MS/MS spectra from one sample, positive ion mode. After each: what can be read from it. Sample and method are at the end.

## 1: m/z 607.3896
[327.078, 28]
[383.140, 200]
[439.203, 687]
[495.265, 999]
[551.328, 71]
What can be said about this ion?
Fragment formulas: 551.328 C34H48O4P+, 495.265 C30H40O4P+, 439.203 C26H32O4P+, 383.140 C22H24O4P+. C38H56O4P+; most likely C38H55O4P as [M+H]+. No structure assigned. Likely class: Organic phosphoric acids and derivatives. Confidence 0.88. Retention 58.7 min.
Chance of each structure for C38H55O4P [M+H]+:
CC(C)(C)c1ccc(OP(=O)(Oc2ccc(C(C)(C)C)cc2C(C)(C)C)Oc2ccc(C(C)(C)C)cc2C(C)(C)C)cc1 (in silico): 0.16
(2-tert-butylphenyl) bis(2,4-ditert-butylphenyl) phosphate, CC(C)(C)c1ccc(OP(=O)(Oc2ccccc2C(C)(C)C)Oc2ccc(C(C)(C)C)cc2C(C)(C)C)c(C(C)(C)C)c1: 0.04
other: 0.80

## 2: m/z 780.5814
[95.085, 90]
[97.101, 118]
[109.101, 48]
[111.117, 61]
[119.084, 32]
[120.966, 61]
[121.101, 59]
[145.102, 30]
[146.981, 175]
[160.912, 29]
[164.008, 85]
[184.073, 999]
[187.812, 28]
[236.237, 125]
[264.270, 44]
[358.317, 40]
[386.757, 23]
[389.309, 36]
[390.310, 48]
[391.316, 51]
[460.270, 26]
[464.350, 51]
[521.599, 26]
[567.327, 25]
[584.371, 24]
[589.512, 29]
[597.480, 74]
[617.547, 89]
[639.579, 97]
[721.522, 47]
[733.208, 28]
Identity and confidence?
Fragments with one fitting formula: 121.101 C9H13+, 111.117 C8H15+, 97.101 C7H13+, 95.085 C7H11+. Retention 58.1 min.

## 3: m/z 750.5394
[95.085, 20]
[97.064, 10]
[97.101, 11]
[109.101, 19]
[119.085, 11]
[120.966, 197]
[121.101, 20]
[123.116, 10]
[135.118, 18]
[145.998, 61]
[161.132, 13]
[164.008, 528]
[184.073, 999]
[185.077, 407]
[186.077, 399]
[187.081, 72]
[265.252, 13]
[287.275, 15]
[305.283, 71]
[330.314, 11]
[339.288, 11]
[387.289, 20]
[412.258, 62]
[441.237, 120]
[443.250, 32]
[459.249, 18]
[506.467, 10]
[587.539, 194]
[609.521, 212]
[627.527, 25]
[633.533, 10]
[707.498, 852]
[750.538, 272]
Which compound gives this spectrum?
Neutral losses: C2H8NO4P to 609.521. Composition C41H78NNaO7P+; not identified further. This scan alone may not settle the call. Confidence 0.92. Retention 58.2 min.

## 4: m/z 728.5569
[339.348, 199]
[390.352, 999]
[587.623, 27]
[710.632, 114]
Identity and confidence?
Best ion formula, uncertain: C41H79NO7P+. This scan alone may not settle the call. Retention 57.9 min.

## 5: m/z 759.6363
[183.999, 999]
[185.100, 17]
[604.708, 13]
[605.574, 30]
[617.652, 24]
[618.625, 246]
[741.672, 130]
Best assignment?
Likely the lipid PE-Cer 41:1;O2 (C43H87N2O6P, [M+H]+). Confidence 0.86. Retention 58.2 min.

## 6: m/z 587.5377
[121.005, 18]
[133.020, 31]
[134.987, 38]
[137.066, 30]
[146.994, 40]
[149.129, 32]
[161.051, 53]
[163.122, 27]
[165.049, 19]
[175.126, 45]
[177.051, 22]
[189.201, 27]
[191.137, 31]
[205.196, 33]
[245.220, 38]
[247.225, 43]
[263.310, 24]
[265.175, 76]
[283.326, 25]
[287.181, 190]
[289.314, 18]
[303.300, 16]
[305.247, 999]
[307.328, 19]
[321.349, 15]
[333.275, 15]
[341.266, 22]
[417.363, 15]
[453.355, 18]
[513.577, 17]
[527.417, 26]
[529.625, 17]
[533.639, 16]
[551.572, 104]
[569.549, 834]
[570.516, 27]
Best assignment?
Best ion formula, uncertain: C39H71O3+. This scan alone may not settle the call. Retention 58.1 min.

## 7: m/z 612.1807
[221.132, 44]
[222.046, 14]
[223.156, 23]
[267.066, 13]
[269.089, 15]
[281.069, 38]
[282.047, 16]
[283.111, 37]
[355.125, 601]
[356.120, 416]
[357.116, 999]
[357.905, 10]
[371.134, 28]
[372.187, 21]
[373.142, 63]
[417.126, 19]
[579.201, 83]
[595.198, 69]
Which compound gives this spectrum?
Reads as siloxane background ion. This scan alone may not settle the call. Confidence 0.93. Retention 58.6 min.

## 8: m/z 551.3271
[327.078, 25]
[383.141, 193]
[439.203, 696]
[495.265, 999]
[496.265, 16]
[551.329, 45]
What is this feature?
Neutral losses: C4H8 to 495.265. Fragments: 495.265 C30H40O4P+, 439.203 C26H32O4P+, 383.141 C22H24O4P+. C34H48O4P+; most likely C34H47O4P as [M+H]+. No structure assigned. Confidence 0.75. Retention 58.7 min.
Chance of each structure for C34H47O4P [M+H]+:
bis(2,4-ditert-butylphenyl) phenyl phosphate, CC(C)(C)c1ccc(OP(=O)(Oc2ccccc2)Oc2ccc(C(C)(C)C)cc2C(C)(C)C)c(C(C)(C)C)c1: 0.28
CC(C)(C)c1ccc(OP(=O)(Oc2ccc(C(C)(C)C)cc2)Oc2ccc(C(C)(C)C)cc2C(C)(C)C)cc1 (in silico): 0.03
other: 0.69

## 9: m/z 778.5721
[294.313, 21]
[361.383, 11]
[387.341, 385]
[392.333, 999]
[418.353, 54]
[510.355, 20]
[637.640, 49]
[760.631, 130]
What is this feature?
Composition C45H81NO7P+; not identified further. This scan alone may not settle the call. Retention 58.6 min.

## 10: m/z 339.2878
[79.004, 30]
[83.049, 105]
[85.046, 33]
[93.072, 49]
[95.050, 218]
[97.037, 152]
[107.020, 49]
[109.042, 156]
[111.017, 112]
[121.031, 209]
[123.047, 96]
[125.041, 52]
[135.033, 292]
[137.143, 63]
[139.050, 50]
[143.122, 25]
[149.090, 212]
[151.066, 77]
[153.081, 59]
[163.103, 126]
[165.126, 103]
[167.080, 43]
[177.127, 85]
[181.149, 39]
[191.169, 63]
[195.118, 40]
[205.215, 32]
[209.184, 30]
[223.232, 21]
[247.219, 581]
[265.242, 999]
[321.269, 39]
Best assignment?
Composition C21H39O3+; not identified further. This scan alone may not settle the call. Retention 58.0 min.

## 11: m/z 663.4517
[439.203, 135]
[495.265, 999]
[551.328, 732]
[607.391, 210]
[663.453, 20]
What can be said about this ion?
Neutral losses: C4H8 to 607.391. Likely Tris(2,4-di-tert-butylphenyl)phosphate, CC(C)(C)c1ccc(OP(=O)(Oc2ccc(C(C)(C)C)cc2C(C)(C)C)Oc2ccc(C(C)(C)C)cc2C(C)(C)C)c(C(C)(C)C)c1 or a close isomer (C42H63O4P, [M+H]+). Likely class: Organic phosphoric acids and derivatives. Confidence 0.75. Retention 58.6 min.
Chance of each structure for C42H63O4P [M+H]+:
Tris(2,4-di-tert-butylphenyl)phosphate, CC(C)(C)c1ccc(OP(=O)(Oc2ccc(C(C)(C)C)cc2C(C)(C)C)Oc2ccc(C(C)(C)C)cc2C(C)(C)C)c(C(C)(C)C)c1: 0.40
tris(3,5-ditert-butylphenyl) phosphate, CC(C)(C)c1cc(OP(=O)(Oc2cc(C(C)(C)C)cc(C(C)(C)C)c2)Oc2cc(C(C)(C)C)cc(C(C)(C)C)c2)cc(C(C)(C)C)c1: 0.04
other: 0.56

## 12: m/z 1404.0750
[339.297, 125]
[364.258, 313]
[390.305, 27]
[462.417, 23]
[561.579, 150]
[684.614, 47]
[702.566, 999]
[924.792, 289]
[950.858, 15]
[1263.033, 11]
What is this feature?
Composition C78H153N2O14P2+; not identified further. This ion alone may not settle the call. Much of the strong signal is not assigned to this ion. Retention 57.7 min.

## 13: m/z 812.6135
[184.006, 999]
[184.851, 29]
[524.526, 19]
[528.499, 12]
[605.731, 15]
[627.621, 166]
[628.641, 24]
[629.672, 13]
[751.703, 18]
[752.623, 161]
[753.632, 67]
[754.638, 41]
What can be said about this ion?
Composition C46H87NO8P+; not identified further. This scan alone may not settle the call. Retention 58.4 min.

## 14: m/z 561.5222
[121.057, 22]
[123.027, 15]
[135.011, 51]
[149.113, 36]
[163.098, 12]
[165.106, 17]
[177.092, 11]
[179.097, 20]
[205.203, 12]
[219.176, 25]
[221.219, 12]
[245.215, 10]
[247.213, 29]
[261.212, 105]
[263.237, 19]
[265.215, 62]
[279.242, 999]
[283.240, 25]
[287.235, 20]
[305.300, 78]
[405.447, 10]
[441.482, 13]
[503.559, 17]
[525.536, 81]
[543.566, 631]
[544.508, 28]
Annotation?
Best ion formula, uncertain: C37H69O3+. This scan alone may not settle the call. Much of the strong signal is not assigned to this ion. Retention 57.8 min.

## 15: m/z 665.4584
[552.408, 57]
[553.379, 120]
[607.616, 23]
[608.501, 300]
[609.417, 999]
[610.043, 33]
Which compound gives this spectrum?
Composition C42H64O4P+; not identified further. The selected precursor is its M+2 isotope peak. Retention 58.7 min.

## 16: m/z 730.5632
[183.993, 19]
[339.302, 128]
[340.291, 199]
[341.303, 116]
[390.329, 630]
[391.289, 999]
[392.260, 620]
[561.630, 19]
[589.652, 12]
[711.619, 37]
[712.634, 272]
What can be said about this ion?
Best ion formula, uncertain: C41H79NO7P+. The selected precursor is its M+2 isotope peak. Retention 58.0 min.

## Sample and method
Organism: Homo sapiens
Acquired on: LTQ Orbitrap Velos
Treatment: icMERS-CoV infection
Material: Calu-3 2B4 cells
Time: 0 hours
Method: lipidomics, positive mode
Project: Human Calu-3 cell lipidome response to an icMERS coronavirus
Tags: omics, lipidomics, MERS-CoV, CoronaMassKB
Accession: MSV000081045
